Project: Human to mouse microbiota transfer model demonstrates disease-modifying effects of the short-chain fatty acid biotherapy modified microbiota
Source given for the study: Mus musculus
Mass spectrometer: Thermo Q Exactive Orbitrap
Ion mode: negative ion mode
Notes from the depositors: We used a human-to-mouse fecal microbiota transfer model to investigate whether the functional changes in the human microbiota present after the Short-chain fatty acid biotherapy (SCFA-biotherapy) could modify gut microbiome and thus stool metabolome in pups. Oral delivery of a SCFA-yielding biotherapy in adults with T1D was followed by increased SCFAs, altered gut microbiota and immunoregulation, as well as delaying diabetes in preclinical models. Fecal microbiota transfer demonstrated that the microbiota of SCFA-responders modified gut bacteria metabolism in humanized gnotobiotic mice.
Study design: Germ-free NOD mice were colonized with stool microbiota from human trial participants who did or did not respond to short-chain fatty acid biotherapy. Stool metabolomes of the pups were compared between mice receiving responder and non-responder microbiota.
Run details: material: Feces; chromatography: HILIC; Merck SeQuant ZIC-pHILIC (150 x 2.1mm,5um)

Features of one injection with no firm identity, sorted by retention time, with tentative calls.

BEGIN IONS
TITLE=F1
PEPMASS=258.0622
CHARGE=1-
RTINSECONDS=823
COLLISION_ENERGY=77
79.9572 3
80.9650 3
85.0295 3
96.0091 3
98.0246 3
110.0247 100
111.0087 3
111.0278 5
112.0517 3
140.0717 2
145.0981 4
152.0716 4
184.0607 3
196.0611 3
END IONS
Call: Tentative composition C10H12NO7-. Estimated probability 0.65.
Peak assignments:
  152.0716 C8H10NO2-
  110.0247 C5H4NO2-

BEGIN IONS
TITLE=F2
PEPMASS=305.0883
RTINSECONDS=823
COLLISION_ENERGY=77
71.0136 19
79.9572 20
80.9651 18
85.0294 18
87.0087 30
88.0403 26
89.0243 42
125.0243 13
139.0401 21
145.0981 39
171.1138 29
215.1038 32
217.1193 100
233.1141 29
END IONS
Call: Ion formula C12H17O9-; adduct and structure open. This ion alone may not settle the call. Some main peaks are unassigned, so the spectrum may be mixed. The spectrum may be mixed.

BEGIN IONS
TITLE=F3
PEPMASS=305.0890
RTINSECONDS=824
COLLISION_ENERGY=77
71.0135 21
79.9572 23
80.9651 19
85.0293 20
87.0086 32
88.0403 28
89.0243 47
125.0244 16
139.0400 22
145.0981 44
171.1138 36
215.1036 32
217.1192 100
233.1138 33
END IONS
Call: Small ions: 171.1138 C8H15N2O2-, 145.0981 C6H13N2O2-, 139.0400 C7H7O3-, 125.0244 C6H5O3-, 89.0243 C3H5O3-, 88.0403 C3H6NO2-, 87.0086 C3H3O3-, 85.0293 C4H5O2-, 71.0135 C3H3O2-. Often a marker: 89.0243 (lactate); isomers are possible. The spectrum may be mixed.

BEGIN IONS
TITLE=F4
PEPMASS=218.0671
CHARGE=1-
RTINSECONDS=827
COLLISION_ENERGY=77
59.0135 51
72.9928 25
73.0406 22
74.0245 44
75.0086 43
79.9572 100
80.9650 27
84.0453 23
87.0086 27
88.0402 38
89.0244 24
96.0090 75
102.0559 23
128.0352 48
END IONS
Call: Ion formula C8H12NO6-; adduct and structure open. Estimated probability 0.99.
Peak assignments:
  128.0352 C5H6NO3-
  102.0559 C4H8NO2-
  96.0090 C4H2NO2-
  89.0244 C3H5O3-
  88.0402 C3H6NO2-
  87.0086 C3H3O3-
  84.0453 C4H6NO-
  75.0086 C2H3O3-
  74.0245 C2H4NO2-
  72.9928 C2HO3-
  59.0135 C2H3O2-

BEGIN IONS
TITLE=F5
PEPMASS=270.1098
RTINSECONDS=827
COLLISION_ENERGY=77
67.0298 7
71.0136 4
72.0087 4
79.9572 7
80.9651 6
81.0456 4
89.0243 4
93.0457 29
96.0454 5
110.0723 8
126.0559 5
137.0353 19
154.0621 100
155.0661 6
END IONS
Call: Ion C11H16N3O5-, likely [M-H]- of C11H17N3O5; structure open. Estimated probability 0.77.
Peak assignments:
  154.0621 C6H8N3O2-
  137.0353 C6H5N2O2-
  126.0559 C6H8NO2-
  110.0723 C5H8N3-
  96.0454 C5H6NO-
  93.0457 C5H5N2-
  71.0136 C3H3O2-
  67.0298 C3H3N2-

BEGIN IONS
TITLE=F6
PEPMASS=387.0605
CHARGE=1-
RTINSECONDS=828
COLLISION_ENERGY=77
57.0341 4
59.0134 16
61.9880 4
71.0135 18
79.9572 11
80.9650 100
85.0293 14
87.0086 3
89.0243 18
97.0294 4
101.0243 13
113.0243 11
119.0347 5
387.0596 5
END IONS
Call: Ion C12H19O12S-, likely [M-H]- of C12H20O12S; structure open. Estimated probability 0.88.
Peak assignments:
  387.0596 C12H19O12S- (precursor)
  119.0347 C4H7O4-
  113.0243 C5H5O3-
  101.0243 C4H5O3-
  97.0294 C5H5O2-
  89.0243 C3H5O3-
  85.0293 C4H5O2-
  80.9650 HO3S-
  71.0135 C3H3O2-
  59.0134 C2H3O2-

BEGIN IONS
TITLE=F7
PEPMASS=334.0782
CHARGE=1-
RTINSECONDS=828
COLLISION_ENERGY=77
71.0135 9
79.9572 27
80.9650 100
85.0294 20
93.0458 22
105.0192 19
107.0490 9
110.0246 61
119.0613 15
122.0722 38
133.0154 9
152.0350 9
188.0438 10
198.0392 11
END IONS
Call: Tentative composition C11H13N5NaO6-. This ion alone may not settle the call. Estimated probability 0.68.
Peak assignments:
  198.0392 C7H5N5NaO-
  188.0438 C7H7N3NaO2-
  152.0350 C7H6NO3-
  122.0722 C6H8N3-
  119.0613 C7H7N2-
  110.0246 C5H4NO2-
  105.0192 C3H5O4-
  93.0458 C5H5N2-
  85.0294 C4H5O2-
  71.0135 C3H3O2-

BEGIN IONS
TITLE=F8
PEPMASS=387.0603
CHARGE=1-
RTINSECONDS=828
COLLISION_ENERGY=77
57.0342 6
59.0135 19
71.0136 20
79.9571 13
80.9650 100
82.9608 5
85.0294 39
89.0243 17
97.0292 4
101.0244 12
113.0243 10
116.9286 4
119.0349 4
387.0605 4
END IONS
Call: Ion C12H19O12S-, likely [M-H]- of C12H20O12S; structure open. Estimated probability 0.87.
Peak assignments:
  387.0605 C12H19O12S- (precursor)
  119.0349 C4H7O4-
  113.0243 C5H5O3-
  101.0244 C4H5O3-
  97.0292 C5H5O2-
  89.0243 C3H5O3-
  85.0294 C4H5O2-
  80.9650 HO3S-
  71.0136 C3H3O2-
  59.0135 C2H3O2-
  57.0342 C3H5O-

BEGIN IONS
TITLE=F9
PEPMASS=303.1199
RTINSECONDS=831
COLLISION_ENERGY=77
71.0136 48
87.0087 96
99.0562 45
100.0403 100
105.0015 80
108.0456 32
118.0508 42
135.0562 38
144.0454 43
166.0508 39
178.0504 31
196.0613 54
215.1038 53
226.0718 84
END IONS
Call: Neutral losses: C8H13NO5 to 100.0403. Tentative formulas, best first: C12H19N2O7- (score 0.85, explains 85%). Top candidate: [M-H]- of C12H20N2O7. Assuming C12H19N2O7-: peaks explained: 226.0718 C10H12NO5-, 215.1038 C9H15N2O4-, 196.0613 C9H10NO4-, 178.0504 C9H8NO3-, 166.0508 C8H8NO3-, 144.0454 C9H6NO-, 135.0562 C7H7N2O-, 118.0508 C4H8NO3-, 108.0456 C6H6NO-, 100.0403 C4H6NO2-, 99.0562 C4H7N2O-, 87.0087 C3H3O3-, 71.0136 C3H3O2-.

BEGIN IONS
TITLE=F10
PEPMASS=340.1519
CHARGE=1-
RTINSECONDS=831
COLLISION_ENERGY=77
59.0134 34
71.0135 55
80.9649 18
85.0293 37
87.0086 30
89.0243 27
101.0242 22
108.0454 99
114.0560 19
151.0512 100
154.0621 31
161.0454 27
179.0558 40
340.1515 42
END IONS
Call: Tentative composition C15H22N3O6-. Estimated probability 0.65.
Peak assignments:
  340.1515 C15H22N3O6- (precursor)
  179.0558 C6H11O6-
  161.0454 C6H9O5-
  154.0621 C6H8N3O2-
  151.0512 C7H7N2O2-
  114.0560 C5H8NO2-
  108.0454 C6H6NO-
  101.0242 C4H5O3-
  89.0243 C3H5O3-
  87.0086 C3H3O3-
  85.0293 C4H5O2-
  71.0135 C3H3O2-
  59.0134 C2H3O2-

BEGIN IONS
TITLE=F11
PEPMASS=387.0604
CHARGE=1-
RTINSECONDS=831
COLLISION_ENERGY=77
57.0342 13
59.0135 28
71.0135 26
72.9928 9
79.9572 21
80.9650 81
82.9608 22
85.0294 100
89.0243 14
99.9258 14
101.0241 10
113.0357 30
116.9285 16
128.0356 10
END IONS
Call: Ion C12H19O12S-, likely [M-H]- of C12H20O12S; structure open. Estimated probability 0.83.
Peak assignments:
  101.0241 C4H5O3-
  89.0243 C3H5O3-
  85.0294 C4H5O2-
  80.9650 HO3S-
  72.9928 C2HO3-
  71.0135 C3H3O2-
  59.0135 C2H3O2-
  57.0342 C3H5O-

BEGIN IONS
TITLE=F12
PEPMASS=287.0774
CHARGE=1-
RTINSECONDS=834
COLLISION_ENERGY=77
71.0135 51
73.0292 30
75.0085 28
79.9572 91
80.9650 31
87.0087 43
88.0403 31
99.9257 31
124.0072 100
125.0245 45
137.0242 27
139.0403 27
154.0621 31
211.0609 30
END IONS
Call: Neutral losses: C6H10O5 to 125.0245. Small ions: 154.0621 C6H8N3O2-, 139.0403 C7H7O3-, 125.0245 C6H5O3-, 88.0403 C3H6NO2-, 87.0087 C3H3O3-, 75.0085 C2H3O3-, 73.0292 C3H5O2-, 71.0135 C3H3O2-.

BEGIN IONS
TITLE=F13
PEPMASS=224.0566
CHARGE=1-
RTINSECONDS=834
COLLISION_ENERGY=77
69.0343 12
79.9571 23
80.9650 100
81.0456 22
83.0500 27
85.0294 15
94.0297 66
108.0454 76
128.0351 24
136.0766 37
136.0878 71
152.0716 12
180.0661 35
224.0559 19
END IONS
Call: Ion C10H10NO5-, likely [M-H]- of C10H11NO5; structure open. Estimated probability 0.77.
Peak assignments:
  224.0559 C10H10NO5- (precursor)
  180.0661 C9H10NO3-
  152.0716 C8H10NO2-
  136.0766 C8H10NO-
  128.0351 C5H6NO3-
  108.0454 C6H6NO-
  94.0297 C5H4NO-
  85.0294 C4H5O2-
  83.0500 C5H7O-
  69.0343 C4H5O-

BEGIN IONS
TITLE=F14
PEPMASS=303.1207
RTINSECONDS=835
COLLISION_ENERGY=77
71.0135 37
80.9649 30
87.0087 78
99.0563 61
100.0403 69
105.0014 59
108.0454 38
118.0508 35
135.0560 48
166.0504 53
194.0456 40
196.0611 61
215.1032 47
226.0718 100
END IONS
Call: Neutral losses: C8H13NO5 to 100.0403. Small ions: 118.0508 C4H8NO3-, 108.0454 C6H6NO-, 100.0403 C4H6NO2-, 99.0563 C4H7N2O-, 87.0087 C3H3O3-, 71.0135 C3H3O2-. Tentative formulas, best first: C12H19N2O7- (score 0.15, explains 86%).

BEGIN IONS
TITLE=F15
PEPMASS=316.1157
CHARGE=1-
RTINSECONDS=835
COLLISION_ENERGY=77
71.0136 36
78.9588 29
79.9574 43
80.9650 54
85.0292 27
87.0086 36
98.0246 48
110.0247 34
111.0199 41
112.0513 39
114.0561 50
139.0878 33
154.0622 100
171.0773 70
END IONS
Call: Tentative composition C10H23NO8P-. A better scan would help confirm this.

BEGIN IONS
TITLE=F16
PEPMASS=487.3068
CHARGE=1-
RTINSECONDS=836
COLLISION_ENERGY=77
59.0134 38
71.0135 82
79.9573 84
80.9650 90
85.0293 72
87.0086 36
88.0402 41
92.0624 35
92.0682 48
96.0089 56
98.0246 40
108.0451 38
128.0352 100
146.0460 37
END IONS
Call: Small ions: 146.0460 C5H8NO4-, 128.0352 C5H6NO3-, 108.0451 C6H6NO-, 98.0246 C4H4NO2-, 96.0089 C4H2NO2-, 88.0402 C3H6NO2-, 87.0086 C3H3O3-, 85.0293 C4H5O2-, 71.0135 C3H3O2-, 59.0134 C2H3O2-.

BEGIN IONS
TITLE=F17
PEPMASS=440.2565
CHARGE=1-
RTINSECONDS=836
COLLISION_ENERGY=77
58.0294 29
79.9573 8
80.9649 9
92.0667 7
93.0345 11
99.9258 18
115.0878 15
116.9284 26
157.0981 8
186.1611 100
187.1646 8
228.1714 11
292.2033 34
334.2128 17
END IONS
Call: Small ions: 157.0981 C7H13N2O2-, 115.0878 C5H11N2O-, 93.0345 C6H5O-, 58.0294 C2H4NO-.

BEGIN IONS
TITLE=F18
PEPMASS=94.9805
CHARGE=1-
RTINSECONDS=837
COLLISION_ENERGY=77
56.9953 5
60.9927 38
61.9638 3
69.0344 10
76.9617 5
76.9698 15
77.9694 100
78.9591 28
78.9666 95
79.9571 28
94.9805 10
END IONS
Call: Likely inorganic or metal-containing ion. Estimated probability 0.80.

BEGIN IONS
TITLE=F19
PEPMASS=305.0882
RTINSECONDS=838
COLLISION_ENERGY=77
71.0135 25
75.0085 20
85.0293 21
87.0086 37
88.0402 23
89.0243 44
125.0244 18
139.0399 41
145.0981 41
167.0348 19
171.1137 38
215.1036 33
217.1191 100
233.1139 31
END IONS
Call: Ion formula C12H17O9-; adduct and structure open. This ion alone may not settle the call. Some main peaks are unassigned, so the spectrum may be mixed. The spectrum may be mixed.

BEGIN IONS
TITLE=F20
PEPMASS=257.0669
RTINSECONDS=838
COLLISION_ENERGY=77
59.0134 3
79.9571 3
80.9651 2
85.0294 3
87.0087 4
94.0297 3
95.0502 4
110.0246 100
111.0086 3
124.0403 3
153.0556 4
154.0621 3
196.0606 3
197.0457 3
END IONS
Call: Small ions: 110.0246 C5H4NO2-. Tentative formulas, best first: C12H9N4O3- (score 0.10, explains 84%).

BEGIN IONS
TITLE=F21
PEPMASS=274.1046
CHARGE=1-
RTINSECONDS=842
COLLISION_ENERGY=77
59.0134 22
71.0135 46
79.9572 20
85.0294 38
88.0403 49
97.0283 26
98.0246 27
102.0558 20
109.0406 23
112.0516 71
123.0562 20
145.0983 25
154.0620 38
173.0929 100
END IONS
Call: Tentative composition C10H16N3O6-. The call may need more than this one scan. Estimated probability 0.59.
Peak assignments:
  173.0929 C7H13N2O3-
  154.0620 C6H8N3O2-
  145.0983 C6H13N2O2-
  123.0562 C6H7N2O-
  112.0516 C4H6N3O-
  109.0406 C5H5N2O-
  102.0558 C4H8NO2-
  98.0246 C4H4NO2-
  97.0283 C3H3N3O-•
  88.0403 C3H6NO2-
  85.0294 C4H5O2-
  71.0135 C3H3O2-
  59.0134 C2H3O2-
Possible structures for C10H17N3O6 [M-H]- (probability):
  Gln-Glu, NC(=O)CCC(N)C(=O)NC(CCC(=O)O)C(=O)O 23%
  Ala-Gly-Glu, CC(N)C(=O)NCC(=O)NC(CCC(=O)O)C(=O)O 5%
  none of these 72%

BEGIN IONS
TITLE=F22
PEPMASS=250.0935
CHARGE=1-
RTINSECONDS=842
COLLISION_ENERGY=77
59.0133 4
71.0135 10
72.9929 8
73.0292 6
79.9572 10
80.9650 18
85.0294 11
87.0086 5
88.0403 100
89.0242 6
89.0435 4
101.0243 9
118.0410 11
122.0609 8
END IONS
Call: Ion C9H16NO7-, likely [M-H]- of C9H17NO7; structure open. Estimated probability 0.78.
Peak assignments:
  122.0609 C7H8NO-
  101.0243 C4H5O3-
  89.0242 C3H5O3-
  88.0403 C3H6NO2-
  87.0086 C3H3O3-
  85.0294 C4H5O2-
  73.0292 C3H5O2-
  72.9929 C2HO3-
  71.0135 C3H3O2-

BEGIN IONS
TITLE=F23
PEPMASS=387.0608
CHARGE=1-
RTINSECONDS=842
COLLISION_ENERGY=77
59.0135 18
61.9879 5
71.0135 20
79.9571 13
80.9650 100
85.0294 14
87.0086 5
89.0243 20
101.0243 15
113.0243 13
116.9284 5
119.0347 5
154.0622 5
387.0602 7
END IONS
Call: Ion C12H19O12S-, likely [M-H]- of C12H20O12S; structure open. Estimated probability 0.87.
Peak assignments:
  387.0602 C12H19O12S- (precursor)
  119.0347 C4H7O4-
  113.0243 C5H5O3-
  101.0243 C4H5O3-
  89.0243 C3H5O3-
  87.0086 C3H3O3-
  85.0294 C4H5O2-
  80.9650 HO3S-
  71.0135 C3H3O2-
  59.0135 C2H3O2-

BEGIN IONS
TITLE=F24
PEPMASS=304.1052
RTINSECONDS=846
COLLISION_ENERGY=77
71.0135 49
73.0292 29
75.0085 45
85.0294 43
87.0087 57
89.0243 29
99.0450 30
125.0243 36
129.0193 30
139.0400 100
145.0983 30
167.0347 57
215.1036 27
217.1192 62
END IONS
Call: Small ions: 145.0983 C6H13N2O2-, 139.0400 C7H7O3-, 129.0193 C5H5O4-, 125.0243 C6H5O3-, 99.0450 C5H7O2-, 89.0243 C3H5O3-, 87.0087 C3H3O3-, 85.0294 C4H5O2-, 75.0085 C2H3O3-, 73.0292 C3H5O2-, 71.0135 C3H3O2-. Often a marker: 89.0243 (lactate); isomers are possible.

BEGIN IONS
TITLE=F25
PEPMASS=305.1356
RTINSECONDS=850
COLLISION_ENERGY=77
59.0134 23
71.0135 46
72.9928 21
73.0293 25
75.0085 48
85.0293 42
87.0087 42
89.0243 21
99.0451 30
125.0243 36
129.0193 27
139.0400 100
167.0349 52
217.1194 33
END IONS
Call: Ion C12H21N2O7-, likely [M-H]- of C12H22N2O7; structure open. A better scan would help confirm this. Estimated probability 0.72. The spectrum may be mixed.
Peak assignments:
  217.1194 C9H17N2O4-
  167.0349 C8H7O4-
  139.0400 C7H7O3-
  129.0193 C5H5O4-
  125.0243 C6H5O3-
  99.0451 C5H7O2-
  89.0243 C3H5O3-
  87.0087 C3H3O3-
  85.0293 C4H5O2-
  75.0085 C2H3O3-
  73.0293 C3H5O2-
  72.9928 C2HO3-
  71.0135 C3H3O2-
  59.0134 C2H3O2-

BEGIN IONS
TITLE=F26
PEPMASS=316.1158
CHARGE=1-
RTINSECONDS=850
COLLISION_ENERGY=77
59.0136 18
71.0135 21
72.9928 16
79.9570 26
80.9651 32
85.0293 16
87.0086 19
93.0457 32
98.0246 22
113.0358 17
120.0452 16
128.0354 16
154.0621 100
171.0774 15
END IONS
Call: Tentative composition C10H23NO8P-. A better scan would help confirm this.

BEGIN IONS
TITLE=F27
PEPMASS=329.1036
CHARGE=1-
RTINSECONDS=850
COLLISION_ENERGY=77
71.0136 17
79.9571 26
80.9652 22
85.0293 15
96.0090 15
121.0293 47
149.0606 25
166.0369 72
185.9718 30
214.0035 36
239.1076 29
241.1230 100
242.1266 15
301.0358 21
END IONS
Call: Small ions: 96.0090 C4H2NO2-, 85.0293 C4H5O2-, 71.0136 C3H3O2-. The spectrum may be mixed.

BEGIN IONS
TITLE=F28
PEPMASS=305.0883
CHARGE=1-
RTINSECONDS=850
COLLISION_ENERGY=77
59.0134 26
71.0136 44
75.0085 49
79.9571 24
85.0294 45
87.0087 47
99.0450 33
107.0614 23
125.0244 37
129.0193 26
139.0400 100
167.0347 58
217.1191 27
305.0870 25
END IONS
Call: Neutral losses: C6H12O6 to 125.0244. Tentative formulas, best first: C12H17O9- (score 0.61, explains 75%). Top candidate: [M-H]- of C12H18O9. Assuming C12H17O9-: fragment formulas: 167.0347 C8H7O4-, 139.0400 C7H7O3-, 129.0193 C5H5O4-, 125.0244 C6H5O3-, 99.0450 C5H7O2-, 87.0087 C3H3O3-, 85.0294 C4H5O2-, 75.0085 C2H3O3-, 71.0136 C3H3O2-, 59.0134 C2H3O2-.

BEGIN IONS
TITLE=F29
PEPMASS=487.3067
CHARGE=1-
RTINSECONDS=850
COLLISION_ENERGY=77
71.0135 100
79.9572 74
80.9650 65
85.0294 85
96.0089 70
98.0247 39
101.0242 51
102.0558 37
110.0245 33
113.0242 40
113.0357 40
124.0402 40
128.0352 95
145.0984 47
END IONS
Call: Small ions: 145.0984 C6H13N2O2-, 128.0352 C5H6NO3-, 124.0402 C6H6NO2-, 113.0357 C4H5N2O2-, 113.0242 C5H5O3-, 110.0245 C5H4NO2-, 102.0558 C4H8NO2-, 101.0242 C4H5O3-, 98.0247 C4H4NO2-, 96.0089 C4H2NO2-, 85.0294 C4H5O2-, 71.0135 C3H3O2-. Often a marker: 113.0242 (hexuronic acid or hexose fragment); isomers are possible.
